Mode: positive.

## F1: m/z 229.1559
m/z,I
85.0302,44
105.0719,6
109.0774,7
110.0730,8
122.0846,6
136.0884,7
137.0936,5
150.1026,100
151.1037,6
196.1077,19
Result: Ion formula C11H21N2O3+; adduct and structure open. A better scan would help confirm this. RT 0.8 min.

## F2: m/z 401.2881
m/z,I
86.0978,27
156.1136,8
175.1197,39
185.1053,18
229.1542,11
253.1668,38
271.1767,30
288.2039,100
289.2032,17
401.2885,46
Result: [M+H]+ of C18H36N6O4; probably leucylisoleucylarginine, CCC(C)C(NC(=O)C(N)CC(C)C)C(=O)NC(CCCN=C(N)N)C(=O)O or a near isomer. Class: Polypeptides. RT 3.1 min.
Annotated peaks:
- 86.0978 C5H12N+
- 156.1136 C7H14N3O+
- 175.1197 C6H15N4O2+
- 253.1668 C12H21N4O2+
- 288.2039 C12H26N5O3+
- 289.2032 C16H25N4O+
- 401.2885 precursor

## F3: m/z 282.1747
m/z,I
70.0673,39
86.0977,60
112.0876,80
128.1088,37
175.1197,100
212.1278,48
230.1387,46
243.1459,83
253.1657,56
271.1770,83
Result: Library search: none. No confident formula. Low-mass fragments fit 112.0876 C5H10N3+, 86.0977 C5H12N+. RT 3.2 min.

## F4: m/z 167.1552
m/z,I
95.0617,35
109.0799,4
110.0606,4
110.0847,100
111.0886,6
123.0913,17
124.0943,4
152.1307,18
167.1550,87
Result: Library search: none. Tentative formulas, best first: C10H19N2+ (49% of fragment height). Low-mass fragments fit 95.0617 C5H7N2+. RT 3.5 min.

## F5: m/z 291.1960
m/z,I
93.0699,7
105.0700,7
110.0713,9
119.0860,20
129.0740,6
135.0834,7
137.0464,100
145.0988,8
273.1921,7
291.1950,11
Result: Tentative composition C18H27O3+. Much of the strong signal is not assigned to this ion. RT 4.2 min.

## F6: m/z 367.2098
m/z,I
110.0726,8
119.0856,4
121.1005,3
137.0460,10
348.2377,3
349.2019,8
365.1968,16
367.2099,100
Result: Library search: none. Tentative formulas, best first: C18H32NaO6+ (81% of fragment height). Low-mass fragments fit 119.0856 C9H11+. RT 4.2 min.

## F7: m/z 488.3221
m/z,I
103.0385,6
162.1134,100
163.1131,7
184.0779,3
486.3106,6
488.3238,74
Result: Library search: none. No confident formula. Low-mass fragments fit 163.1131 C11H15O+, 162.1134 C7H16NO3+. RT 4.2 min.

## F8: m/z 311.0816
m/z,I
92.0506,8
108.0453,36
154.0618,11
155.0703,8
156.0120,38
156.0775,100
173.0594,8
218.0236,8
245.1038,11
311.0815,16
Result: [M+H]+ of C12H14N4O4S, probably Sulfadimethoxine, COc1cc(NS(=O)(=O)c2ccc(N)cc2)nc(OC)n1. RT 4.4 min.
Chance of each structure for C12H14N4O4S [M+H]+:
- Sulfadimethoxine, COc1cc(NS(=O)(=O)c2ccc(N)cc2)nc(OC)n1 0.79
- sulphamoprine, COc1cc(OC)nc(NS(=O)(=O)c2ccc(N)cc2)n1 0.09
- Sulfadoxine, COc1ncnc(NS(=O)(=O)c2ccc(N)cc2)c1OC 0.05
- not listed 0.07
Annotated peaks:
- 92.0506 C6H6N+ (*c1ccc(N)cc1)
- 108.0453 C6H6NO+
- 154.0618 C6H8N3O2+ (*Nc1cc(OC)nc(OC)n1)
- 155.0703 C8H11O3+
- 156.0120 C6H6NO2S+ (*S(=O)(=O)c1ccc(N)cc1)
- 156.0775 C6H10N3O2+ (*Nc1cc(OC)nc(OC)n1)
- 218.0236 C6H8N3O4S+ (*S(=O)(=O)Nc1cc(OC)nc(OC)n1)
- 245.1038 C12H13N4O2+ (loss of H2O2S)
- 311.0815 precursor

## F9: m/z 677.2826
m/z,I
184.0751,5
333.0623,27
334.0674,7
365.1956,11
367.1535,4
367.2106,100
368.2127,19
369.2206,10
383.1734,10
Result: Tentative composition C35H41N4O10+. A better scan would help confirm this. RT 4.4 min.
Annotated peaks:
- 365.1956 C15H29N2O8+
- 367.2106 C15H31N2O8+
- 369.2206 C22H29N2O3+

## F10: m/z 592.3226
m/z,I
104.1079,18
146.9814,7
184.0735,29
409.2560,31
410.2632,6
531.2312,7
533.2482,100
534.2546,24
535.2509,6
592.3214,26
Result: Ion formula C26H52NNaO10P+; adduct and structure open. This ion alone may not settle the call. RT 4.6 min.

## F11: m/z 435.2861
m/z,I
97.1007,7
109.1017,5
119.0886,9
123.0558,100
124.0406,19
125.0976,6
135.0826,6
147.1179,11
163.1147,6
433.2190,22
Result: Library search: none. Tentative formulas, best first: C24H39N2O5+ (50% of fragment height). Low-mass fragments fit 147.1179 C11H15+, 124.0406 C6H6NO2+, 109.1017 C8H13+. RT 4.6 min.

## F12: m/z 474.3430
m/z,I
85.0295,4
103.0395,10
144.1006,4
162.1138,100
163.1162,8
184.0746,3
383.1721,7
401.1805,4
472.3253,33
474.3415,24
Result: Tentative composition C25H48NO7+. A better scan would help confirm this. RT 4.7 min.
Annotated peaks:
- 85.0295 C4H5O2+
- 103.0395 C4H7O3+
- 162.1138 C7H16NO3+
- 474.3415 precursor

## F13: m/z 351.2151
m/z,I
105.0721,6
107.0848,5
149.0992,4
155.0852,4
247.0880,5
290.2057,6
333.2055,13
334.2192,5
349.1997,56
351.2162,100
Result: Tentative composition C18H32NaO5+. RT 4.7 min.

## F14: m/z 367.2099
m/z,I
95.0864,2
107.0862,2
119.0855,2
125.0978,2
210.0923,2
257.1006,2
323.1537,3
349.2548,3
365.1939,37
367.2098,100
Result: Tentative composition C18H32NaO6+. RT 4.7 min.

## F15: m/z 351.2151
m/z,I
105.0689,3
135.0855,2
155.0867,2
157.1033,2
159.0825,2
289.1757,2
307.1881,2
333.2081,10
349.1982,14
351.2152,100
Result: Tentative composition C18H32NaO5+. A better scan would help confirm this. RT 4.7 min.

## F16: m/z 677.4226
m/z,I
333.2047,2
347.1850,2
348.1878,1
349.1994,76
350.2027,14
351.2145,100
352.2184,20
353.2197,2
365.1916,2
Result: Tentative composition C32H58N6NaO8+. This ion alone may not settle the call. RT 4.8 min.

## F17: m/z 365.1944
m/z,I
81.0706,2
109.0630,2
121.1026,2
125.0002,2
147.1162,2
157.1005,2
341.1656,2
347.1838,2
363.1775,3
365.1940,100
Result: Tentative composition C18H30NaO6+. RT 4.8 min.
Chance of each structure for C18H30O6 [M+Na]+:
- 2,3-Dinor-TXB2 (LMFA03030003), CCCCCC(O)C=CC1OC(O)CC(O)C1CC=CCC(=O)O 0.16
- not listed 0.84
Annotated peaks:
- 81.0706 C6H9+
- 109.0630 C5H10NaO+
- 121.1026 C9H13+
- 347.1838 C18H28NaO5+ (loss of H2O)
- 365.1940 precursor

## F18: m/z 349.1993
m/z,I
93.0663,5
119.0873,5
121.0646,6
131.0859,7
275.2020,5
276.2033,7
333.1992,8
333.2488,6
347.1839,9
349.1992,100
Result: Tentative composition C18H30NaO5+. A better scan would help confirm this. RT 4.8 min.

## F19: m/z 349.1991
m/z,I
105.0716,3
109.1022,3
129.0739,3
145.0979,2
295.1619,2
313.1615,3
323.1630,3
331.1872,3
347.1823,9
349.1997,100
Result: Tentative composition C18H30NaO5+. A better scan would help confirm this. RT 4.8 min.

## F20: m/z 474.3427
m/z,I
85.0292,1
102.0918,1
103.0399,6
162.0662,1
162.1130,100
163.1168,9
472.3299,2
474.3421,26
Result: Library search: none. Tentative formulas, best first: C25H48NO7+ (80% of fragment height). Assuming C25H48NO7+: fragment formulas: 162.1130 C7H16NO3+, 103.0399 C4H7O3+. RT 4.9 min.

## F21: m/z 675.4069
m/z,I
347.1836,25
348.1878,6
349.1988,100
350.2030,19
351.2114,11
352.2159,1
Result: Tentative composition C36H60NaO10+. RT 4.9 min.
Annotated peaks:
- 347.1836 C18H28NaO5+
- 349.1988 C27H25+

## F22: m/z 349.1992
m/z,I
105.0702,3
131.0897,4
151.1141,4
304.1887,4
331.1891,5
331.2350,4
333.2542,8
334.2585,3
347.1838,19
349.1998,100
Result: Tentative composition C18H30NaO5+. RT 4.9 min.

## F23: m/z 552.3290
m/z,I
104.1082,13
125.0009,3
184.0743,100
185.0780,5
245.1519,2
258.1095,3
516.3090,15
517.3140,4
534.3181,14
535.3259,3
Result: Tentatively the lipid LPC 18:2;O2 (C26H50NO9P, [M+H]+). RT 4.9 min.
Annotated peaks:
- 104.1082 C5H14NO+
- 184.0743 C5H15NO4P+
- 516.3090 C26H47NO7P+ (loss of 2 H2O)

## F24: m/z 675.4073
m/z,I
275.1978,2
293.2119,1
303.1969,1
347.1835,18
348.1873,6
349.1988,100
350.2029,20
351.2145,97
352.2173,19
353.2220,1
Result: Tentative composition C36H60NaO10+. RT 4.9 min.
Annotated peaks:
- 347.1835 C18H28NaO5+
- 349.1988 C27H25+

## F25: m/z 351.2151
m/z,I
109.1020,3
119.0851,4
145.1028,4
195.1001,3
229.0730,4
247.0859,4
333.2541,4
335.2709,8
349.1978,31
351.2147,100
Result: Tentative composition C18H32NaO5+. This spectrum alone may not be enough to confirm it. RT 5.0 min.

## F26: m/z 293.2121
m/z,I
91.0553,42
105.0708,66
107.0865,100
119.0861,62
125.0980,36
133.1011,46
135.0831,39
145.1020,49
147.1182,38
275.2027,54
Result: Ion formula C18H29O3+; adduct and structure open. Class: Fatty Acyls. A better scan would help confirm this. RT 5.0 min.
Annotated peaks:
- 91.0553 C7H7+
- 105.0708 C8H9+
- 107.0865 C8H11+
- 119.0861 C9H11+
- 133.1011 C10H13+
- 145.1020 C11H13+
- 147.1182 C11H15+
- 275.2027 C18H27O2+ (loss of H2O)

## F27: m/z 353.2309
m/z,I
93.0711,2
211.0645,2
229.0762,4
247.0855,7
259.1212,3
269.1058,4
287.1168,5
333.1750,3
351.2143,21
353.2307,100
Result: Tentative composition C18H34NaO5+. RT 5.2 min.

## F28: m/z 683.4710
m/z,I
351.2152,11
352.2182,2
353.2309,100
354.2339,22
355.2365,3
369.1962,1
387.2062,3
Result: Tentative composition C36H68NaO10+. RT 5.2 min.
Annotated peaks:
- 351.2152 C18H32NaO5+
- 353.2309 C18H34NaO5+

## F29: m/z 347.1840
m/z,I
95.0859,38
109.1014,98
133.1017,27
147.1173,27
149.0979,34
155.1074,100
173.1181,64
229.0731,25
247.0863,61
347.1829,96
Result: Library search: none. No confident formula. Low-mass fragments fit 147.1173 C11H15+, 133.1017 C10H13+, 109.1014 C8H13+, 95.0859 C7H11+. RT 5.3 min.

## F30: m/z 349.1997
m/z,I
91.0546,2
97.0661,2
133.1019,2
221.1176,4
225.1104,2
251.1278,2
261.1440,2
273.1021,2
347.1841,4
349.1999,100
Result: Tentative composition C18H30NaO5+. RT 5.3 min.
Annotated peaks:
- 91.0546 C7H7+
- 97.0661 C6H9O+
- 133.1019 C10H13+
- 221.1176 C13H17O3+
- 225.1104 C10H18NaO4+
- 251.1278 C12H20NaO4+ (loss of C6H10O)
- 349.1999 precursor

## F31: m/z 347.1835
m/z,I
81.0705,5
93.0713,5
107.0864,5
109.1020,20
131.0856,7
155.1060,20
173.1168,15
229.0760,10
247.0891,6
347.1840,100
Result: Tentative composition C18H28NaO5+. This ion alone may not settle the call. RT 5.6 min.
Annotated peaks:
- 81.0705 C6H9+
- 93.0713 C7H9+
- 107.0864 C8H11+
- 109.1020 C8H13+
- 131.0856 C10H11+
- 155.1060 C7H16NaO2+
- 347.1840 precursor

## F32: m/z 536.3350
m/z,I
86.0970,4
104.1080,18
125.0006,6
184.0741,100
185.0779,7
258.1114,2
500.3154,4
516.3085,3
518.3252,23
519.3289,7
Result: C26H51NO8P+; most likely C26H50NO8P as [M+H]+. No structure assigned. Class: Glycerophospholipids. RT 5.6 min.
Annotated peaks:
- 104.1080 C5H14NO+
- 125.0006 C2H6O4P+
- 184.0741 C5H15NO4P+
- 500.3154 C26H47NO6P+ (loss of 2 H2O)
- 518.3252 C26H49NO7P+ (loss of H2O)

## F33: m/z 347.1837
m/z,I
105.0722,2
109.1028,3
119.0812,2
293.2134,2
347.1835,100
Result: Tentative composition C18H28NaO5+. RT 5.6 min.

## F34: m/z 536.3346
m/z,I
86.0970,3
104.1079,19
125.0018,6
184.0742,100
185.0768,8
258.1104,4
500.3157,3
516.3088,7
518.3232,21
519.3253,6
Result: C26H51NO8P+; most likely C26H50NO8P as [M+H]+. No structure assigned. Class: Glycerophospholipids. RT 5.6 min.
Annotated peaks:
- 104.1079 C5H14NO+
- 184.0742 C5H15NO4P+

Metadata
Source given for the study: food metagenome
Instrument: maXis
Extract: ethanol-water
Material: food
Method: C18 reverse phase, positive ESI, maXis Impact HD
Study: GFOP - Food - Plate1-26;28
